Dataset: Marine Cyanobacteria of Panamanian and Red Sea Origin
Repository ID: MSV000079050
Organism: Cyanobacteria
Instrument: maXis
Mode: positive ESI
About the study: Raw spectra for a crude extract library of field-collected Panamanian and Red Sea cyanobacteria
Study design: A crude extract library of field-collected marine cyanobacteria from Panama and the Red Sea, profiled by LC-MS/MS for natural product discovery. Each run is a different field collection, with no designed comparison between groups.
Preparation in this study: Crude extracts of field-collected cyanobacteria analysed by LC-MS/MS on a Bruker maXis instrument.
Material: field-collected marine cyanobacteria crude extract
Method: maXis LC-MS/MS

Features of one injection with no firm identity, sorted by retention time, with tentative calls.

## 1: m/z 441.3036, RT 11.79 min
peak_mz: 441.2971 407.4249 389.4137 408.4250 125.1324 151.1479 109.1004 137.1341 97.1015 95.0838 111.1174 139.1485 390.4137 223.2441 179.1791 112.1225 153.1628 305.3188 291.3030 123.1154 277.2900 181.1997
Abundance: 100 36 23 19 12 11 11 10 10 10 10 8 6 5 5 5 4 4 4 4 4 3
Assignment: Likely siloxane background ion. A better scan would help confirm this. Confidence 0.83.

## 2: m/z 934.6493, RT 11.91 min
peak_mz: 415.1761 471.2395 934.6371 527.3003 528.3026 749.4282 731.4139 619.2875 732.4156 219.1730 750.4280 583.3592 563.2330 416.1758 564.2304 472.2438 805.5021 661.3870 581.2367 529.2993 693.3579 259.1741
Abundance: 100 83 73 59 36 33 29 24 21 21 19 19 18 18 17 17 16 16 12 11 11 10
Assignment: C56H88NO10+; most likely C56H84O10 as [M+NH4]+. No structure assigned. Another ion of the same compound would help confirm this. Confidence 0.76.
Peaks:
- 219.1730 C15H23O+
- 415.1761 C23H27O7+
- 471.2395 C27H35O7+
- 527.3003 C31H43O7+
- 581.2367 C32H37O10+
- 583.3592 C35H51O7+
- 693.3579 C40H53O10+
- 749.4282 C44H61O10+
- 750.4280 C43H60NO10+
- 934.6371 precursor

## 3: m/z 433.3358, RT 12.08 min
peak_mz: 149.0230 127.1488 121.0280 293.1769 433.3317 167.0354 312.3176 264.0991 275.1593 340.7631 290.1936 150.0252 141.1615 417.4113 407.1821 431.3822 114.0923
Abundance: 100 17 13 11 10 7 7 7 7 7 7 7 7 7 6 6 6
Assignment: Best ion formula, uncertain: C27H45O4+. A better scan would help confirm this. Confidence 0.79.
Peaks:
- 121.0280 C7H5O2+
- 127.1488 C9H19+
- 149.0230 C8H5O3+
- 167.0354 C8H7O4+
- 293.1769 C17H25O4+
- 433.3317 precursor
Ranked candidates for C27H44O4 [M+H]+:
- 2-O-decyl 1-O-nonyl benzene-1,2-dicarboxylate, CCCCCCCCCCOC(=O)c1ccccc1C(=O)OCCCCCCCCC: 12%
- none of these: 88%

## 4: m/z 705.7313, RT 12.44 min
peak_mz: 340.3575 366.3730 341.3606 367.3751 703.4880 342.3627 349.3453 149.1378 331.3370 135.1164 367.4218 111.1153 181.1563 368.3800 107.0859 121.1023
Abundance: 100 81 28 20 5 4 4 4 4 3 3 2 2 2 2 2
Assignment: Best ion formula, uncertain: C46H93N2O2+. Confidence 0.82.
Peaks:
- 340.3575 C22H46NO+
- 349.3453 C24H45O+
- 366.3730 C24H48NO+
Ranked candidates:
- CCCCCCCCCCCCCCCCCCCCCC(=O)NC(C)[N+](C)(C)C(=O)CCCCCCCCCCCCCCCCCCC as [M]+ (in silico): 12%
- N-[1-(docosanoylamino)ethyl]docosanamide, CCCCCCCCCCCCCCCCCCCCCC(=O)NC(C)NC(=O)CCCCCCCCCCCCCCCCCCCCC as [M+H]+: 10%
- none of these: 78%

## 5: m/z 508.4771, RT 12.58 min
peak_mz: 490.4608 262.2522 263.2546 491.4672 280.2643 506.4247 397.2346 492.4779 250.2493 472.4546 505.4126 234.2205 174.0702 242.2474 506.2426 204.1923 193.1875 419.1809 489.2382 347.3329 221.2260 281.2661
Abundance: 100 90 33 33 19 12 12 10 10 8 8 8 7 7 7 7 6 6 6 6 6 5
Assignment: C32H62NO3+; most likely C32H61NO3 as [M+H]+. No structure assigned. Confidence 0.79.
Peaks:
- 221.2260 C16H29+
- 234.2205 C16H28N+
- 242.2474 C15H32NO+
- 262.2522 C18H32N+
- 280.2643 C18H34NO+
- 347.3329 C24H43O+
- 472.4546 C32H58NO+ (2 H2O lost)
- 490.4608 C32H60NO2+ (H2O lost)

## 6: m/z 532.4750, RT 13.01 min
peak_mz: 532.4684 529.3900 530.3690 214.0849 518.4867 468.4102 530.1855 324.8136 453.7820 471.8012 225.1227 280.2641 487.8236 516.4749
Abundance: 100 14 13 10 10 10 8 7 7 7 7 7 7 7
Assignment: The ion is C32H63NNaO3+. Another ion of the same compound would help confirm this.

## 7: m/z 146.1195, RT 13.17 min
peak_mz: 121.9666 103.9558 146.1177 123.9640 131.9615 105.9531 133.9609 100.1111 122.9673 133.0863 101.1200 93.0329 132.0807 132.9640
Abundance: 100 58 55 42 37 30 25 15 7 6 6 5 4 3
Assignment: Likely inorganic or metal-containing ion. Confidence 0.80.

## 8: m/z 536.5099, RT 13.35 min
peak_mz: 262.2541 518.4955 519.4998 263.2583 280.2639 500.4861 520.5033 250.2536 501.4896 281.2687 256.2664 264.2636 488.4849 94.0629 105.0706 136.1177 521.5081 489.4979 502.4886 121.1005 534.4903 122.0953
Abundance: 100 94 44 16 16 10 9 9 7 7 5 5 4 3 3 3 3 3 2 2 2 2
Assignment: A weak lead: Cer 34:2;O2, C34H65NO3, [M+H]+. Confidence 0.52.
Peaks:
- 250.2536 C17H32N+
- 256.2664 C16H34NO+
- 262.2541 C18H32N+
- 280.2639 C18H34NO+
- 488.4849 C33H62NO+ (CH4O2 lost)
- 500.4861 C34H62NO+ (2 H2O lost)
- 518.4955 C34H64NO2+ (H2O lost)
